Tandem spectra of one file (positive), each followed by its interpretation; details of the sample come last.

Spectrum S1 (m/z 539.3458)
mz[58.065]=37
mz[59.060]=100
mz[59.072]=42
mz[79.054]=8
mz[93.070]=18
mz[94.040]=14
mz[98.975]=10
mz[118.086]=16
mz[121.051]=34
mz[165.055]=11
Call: By mass alone: 118.086 C5H12NO2+, 94.040 C4H4N3+, 93.070 C7H9+, 79.054 C6H7+, 59.060 C2H7N2+, 58.065 C3H8N+. Elutes at 3.5 min.

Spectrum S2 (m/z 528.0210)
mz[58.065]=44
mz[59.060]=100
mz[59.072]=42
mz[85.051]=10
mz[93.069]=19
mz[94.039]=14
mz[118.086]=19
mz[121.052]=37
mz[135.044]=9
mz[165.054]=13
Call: By mass alone: 118.086 C5H12NO2+, 59.060 C2H7N2+, 58.065 C3H8N+. Elutes at 3.5 min.

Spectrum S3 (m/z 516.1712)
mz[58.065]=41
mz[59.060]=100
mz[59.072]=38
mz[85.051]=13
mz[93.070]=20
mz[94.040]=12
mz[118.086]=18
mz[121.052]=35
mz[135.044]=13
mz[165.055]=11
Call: By mass alone: 118.086 C5H12NO2+, 94.040 C4H4N3+, 93.070 C7H9+, 59.060 C2H7N2+, 58.065 C3H8N+. Elutes at 3.6 min.

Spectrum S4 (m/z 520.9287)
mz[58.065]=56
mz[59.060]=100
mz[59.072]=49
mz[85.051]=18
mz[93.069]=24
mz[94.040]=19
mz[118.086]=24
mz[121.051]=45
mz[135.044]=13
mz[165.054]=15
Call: By mass alone: 118.086 C5H12NO2+, 94.040 C4H4N3+, 59.060 C2H7N2+, 58.065 C3H8N+. Elutes at 3.6 min.

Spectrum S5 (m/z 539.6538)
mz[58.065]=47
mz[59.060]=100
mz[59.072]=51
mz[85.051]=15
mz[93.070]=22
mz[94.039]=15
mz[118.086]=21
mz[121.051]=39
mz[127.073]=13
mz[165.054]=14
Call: By mass alone: 118.086 C5H12NO2+, 93.070 C7H9+, 59.060 C2H7N2+, 58.065 C3H8N+. Elutes at 3.6 min.

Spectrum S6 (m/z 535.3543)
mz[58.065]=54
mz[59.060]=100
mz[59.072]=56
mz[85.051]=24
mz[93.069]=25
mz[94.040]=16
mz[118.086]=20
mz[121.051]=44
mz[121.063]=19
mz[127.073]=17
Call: By mass alone: 118.086 C5H12NO2+, 59.060 C2H7N2+, 58.065 C3H8N+. Elutes at 3.6 min.

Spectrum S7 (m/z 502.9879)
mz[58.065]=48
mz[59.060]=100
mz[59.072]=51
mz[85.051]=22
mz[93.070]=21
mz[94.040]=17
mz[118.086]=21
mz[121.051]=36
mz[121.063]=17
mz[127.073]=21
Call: By mass alone: 118.086 C5H12NO2+, 93.070 C7H9+, 59.060 C2H7N2+, 58.065 C3H8N+. Elutes at 3.7 min.

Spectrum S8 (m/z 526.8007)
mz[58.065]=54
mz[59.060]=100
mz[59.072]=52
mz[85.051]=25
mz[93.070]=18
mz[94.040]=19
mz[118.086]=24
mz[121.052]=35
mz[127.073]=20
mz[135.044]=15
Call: By mass alone: 118.086 C5H12NO2+, 94.040 C4H4N3+, 93.070 C7H9+, 59.060 C2H7N2+, 58.065 C3H8N+. Elutes at 3.7 min.

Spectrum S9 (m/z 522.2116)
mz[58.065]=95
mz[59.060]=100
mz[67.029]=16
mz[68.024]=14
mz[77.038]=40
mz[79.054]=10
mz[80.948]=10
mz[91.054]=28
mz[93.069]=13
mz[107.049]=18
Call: By mass alone: 107.049 C7H7O+, 91.054 C7H7+, 68.024 C2H2N3+, 67.029 C3H3N2+, 59.060 C2H7N2+, 58.065 C3H8N+. Elutes at 3.7 min.

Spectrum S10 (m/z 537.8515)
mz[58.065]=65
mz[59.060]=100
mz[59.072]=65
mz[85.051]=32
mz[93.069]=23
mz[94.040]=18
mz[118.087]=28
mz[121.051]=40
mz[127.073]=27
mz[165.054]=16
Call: By mass alone: 118.087 C5H12NO2+, 94.040 C4H4N3+, 59.060 C2H7N2+, 58.065 C3H8N+. Elutes at 3.7 min.

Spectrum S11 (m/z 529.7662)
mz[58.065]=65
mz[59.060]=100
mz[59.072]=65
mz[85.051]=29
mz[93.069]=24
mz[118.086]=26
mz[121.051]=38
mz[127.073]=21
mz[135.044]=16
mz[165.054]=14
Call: By mass alone: 118.086 C5H12NO2+, 59.060 C2H7N2+, 58.065 C3H8N+. Elutes at 3.7 min.

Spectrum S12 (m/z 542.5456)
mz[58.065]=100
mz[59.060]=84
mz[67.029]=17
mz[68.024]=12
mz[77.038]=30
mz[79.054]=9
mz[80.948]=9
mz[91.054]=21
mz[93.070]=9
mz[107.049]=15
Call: By mass alone: 107.049 C7H7O+, 93.070 C7H9+, 91.054 C7H7+, 77.038 C6H5+, 68.024 C2H2N3+, 59.060 C2H7N2+, 58.065 C3H8N+. Elutes at 3.8 min.

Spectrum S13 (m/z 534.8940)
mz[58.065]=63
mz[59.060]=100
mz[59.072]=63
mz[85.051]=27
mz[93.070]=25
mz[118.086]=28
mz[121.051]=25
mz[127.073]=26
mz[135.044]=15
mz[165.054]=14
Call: By mass alone: 118.086 C5H12NO2+, 93.070 C7H9+, 59.060 C2H7N2+, 58.065 C3H8N+. Elutes at 3.8 min.

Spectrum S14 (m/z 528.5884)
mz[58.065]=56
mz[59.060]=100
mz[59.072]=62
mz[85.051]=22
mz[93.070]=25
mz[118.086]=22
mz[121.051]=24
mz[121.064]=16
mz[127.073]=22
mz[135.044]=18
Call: By mass alone: 118.086 C5H12NO2+, 93.070 C7H9+, 59.060 C2H7N2+, 58.065 C3H8N+. Elutes at 3.8 min.

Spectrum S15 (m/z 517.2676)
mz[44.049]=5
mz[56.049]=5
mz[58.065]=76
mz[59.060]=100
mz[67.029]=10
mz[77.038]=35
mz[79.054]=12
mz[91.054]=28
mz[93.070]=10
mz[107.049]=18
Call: By mass alone: 107.049 C7H7O+, 93.070 C7H9+, 91.054 C7H7+, 79.054 C6H7+, 77.038 C6H5+, 59.060 C2H7N2+, 58.065 C3H8N+. Elutes at 3.9 min.

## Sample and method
Species named by the depositors: Water
Material: drinking water passive sampler extract
Method: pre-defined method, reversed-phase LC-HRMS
Keywords: Network
MassIVE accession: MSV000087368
